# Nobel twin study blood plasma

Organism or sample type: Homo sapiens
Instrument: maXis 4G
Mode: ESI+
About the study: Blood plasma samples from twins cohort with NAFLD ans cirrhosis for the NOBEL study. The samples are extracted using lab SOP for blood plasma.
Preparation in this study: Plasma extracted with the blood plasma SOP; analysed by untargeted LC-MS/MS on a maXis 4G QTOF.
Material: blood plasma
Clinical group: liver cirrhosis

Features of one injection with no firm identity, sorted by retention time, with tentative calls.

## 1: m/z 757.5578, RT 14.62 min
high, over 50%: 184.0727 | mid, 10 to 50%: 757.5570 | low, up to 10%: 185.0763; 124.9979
Probably PC 34:3, C42H78NO8P, as [M+H]+. What was isolated is the M+1 isotope of that ion.

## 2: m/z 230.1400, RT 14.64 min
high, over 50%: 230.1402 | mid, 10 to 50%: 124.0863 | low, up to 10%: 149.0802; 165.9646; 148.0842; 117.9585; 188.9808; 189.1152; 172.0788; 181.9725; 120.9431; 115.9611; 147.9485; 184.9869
Ion formula probably C12H16N5+. Another ion of the same compound would help confirm this.

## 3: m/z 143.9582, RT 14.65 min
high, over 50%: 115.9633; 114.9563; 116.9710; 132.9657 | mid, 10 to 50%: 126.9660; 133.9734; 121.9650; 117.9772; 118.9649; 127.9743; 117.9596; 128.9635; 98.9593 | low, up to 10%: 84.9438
Reads as inorganic or metal-containing ion.
